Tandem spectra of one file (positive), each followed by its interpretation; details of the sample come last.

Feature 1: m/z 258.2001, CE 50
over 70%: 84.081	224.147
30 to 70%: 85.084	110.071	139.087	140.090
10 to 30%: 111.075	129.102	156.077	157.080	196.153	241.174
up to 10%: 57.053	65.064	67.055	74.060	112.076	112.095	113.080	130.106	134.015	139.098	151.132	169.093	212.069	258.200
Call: Best ion formula, uncertain: C12H25N4O2+. The selected precursor is its M+1 isotope peak. Elutes at 13.2 min.

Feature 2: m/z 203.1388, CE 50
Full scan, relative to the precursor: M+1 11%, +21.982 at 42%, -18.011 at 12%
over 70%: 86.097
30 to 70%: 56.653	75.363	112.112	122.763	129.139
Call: Ion formula C9H19N2O3+; adduct and structure open. Class: Carboxylic acids and derivatives. Estimated probability 1.00. Elutes at 13.1 min.
Candidates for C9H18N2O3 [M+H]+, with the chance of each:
0.09 Leu-ala, CC(C)CC(N)C(=O)NC(C)C(=O)O
0.03 Ala-Ile, CCC(C)C(NC(=O)C(C)N)C(=O)O
0.88 something else
Peaks:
m/z 86.097 C5H12N+
m/z 112.112 C7H14N+ (C2H5NO3 lost)
m/z 129.139 C7H17N2+ (C2H2O3 lost)

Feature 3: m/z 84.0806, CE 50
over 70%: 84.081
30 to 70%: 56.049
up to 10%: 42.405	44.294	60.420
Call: C5H10N+; most likely C5H9N as [M+H]+. No structure assigned. A better scan would help confirm this. Estimated probability 0.78. Elutes at 13.2 min.
Candidates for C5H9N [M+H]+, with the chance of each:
0.31 Pentanenitrile, CCCCC#N
0.05 2-Methylbutyronitrile, CCC(C)C#N
0.64 something else
Peaks:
m/z 56.049 C3H6N+ (C2H4 lost)
m/z 84.081 precursor

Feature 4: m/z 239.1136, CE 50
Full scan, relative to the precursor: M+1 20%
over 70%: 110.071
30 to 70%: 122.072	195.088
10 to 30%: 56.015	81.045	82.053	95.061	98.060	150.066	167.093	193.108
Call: C10H15N4O3+; most likely C10H14N4O3 as [M+H]+. No structure assigned. Class: Carboxylic acids and derivatives. Estimated probability 0.84. Elutes at 13.1 min.
Candidates, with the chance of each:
0.13 CC(O)C1NC(=O)C(Cc2cnc[nH]2)NC1=O as [M+H]+ (in silico)
0.10 Thr-His, CC(O)C(N)C(=O)NC(Cc1cnc[nH]1)C(=O)O as [M+H-H2O]+
0.77 something else
Peaks:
m/z 81.045 C4H5N2+
m/z 95.061 C5H7N2+
m/z 98.060 C5H8NO+
m/z 110.071 C5H8N3+
m/z 122.072 C6H8N3+
m/z 150.066 C7H8N3O+ (C3H7NO2 lost)
m/z 167.093 C7H11N4O+ (C3H4O2 lost)
m/z 193.108 C9H13N4O+ (CH2O2 lost)
m/z 195.088 C8H11N4O2+ (C2H4O lost)

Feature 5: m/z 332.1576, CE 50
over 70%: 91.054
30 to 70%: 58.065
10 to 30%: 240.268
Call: Tentatively H-Lys-Tyr-OH, NCCCCC(N)C(=O)NC(Cc1ccc(O)cc1)C(=O)O or a related isomer (C15H23N3O4, [M+Na]+). Class: Carboxylic acids and derivatives. Another ion of the same compound would help confirm this. Estimated probability 0.53. The spectrum may be mixed. Elutes at 13.2 min.
Peaks:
m/z 58.065 C3H8N+
m/z 91.054 C7H7+

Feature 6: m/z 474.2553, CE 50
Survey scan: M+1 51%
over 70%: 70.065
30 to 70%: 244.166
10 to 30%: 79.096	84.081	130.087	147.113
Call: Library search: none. No confident formula. Fragments with one fitting formula: 147.113 C6H15N2O2+, 84.081 C5H10N+, 70.065 C4H8N+. Often a marker: 84.081 (lysine or pipecolate immonium), 70.065 (proline immonium); isomers are possible. Elutes at 13.2 min.

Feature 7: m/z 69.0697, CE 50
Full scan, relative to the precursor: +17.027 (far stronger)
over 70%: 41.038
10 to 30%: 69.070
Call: Best ion formula, uncertain: C5H9+. Possibly formed in the source. Estimated probability 0.80. Elutes at 13.2 min.
Peaks:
m/z 41.038 C3H5+ (C2H4 lost)
m/z 69.070 precursor

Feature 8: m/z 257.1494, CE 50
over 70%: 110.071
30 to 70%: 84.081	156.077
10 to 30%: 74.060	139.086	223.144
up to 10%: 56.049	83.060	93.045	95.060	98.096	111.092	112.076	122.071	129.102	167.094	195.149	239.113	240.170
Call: Ion formula C12H21N2O4+; adduct and structure open. A better scan would help confirm this. The spectrum may be mixed. Elutes at 13.2 min.

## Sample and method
Organism: Escherichia coli
Instrument: Thermo Orbitrap Exploris 240
Material: culture supernatant
Treatment: untreated growth control
Strain: clinical isolate
Time: 4 h
Data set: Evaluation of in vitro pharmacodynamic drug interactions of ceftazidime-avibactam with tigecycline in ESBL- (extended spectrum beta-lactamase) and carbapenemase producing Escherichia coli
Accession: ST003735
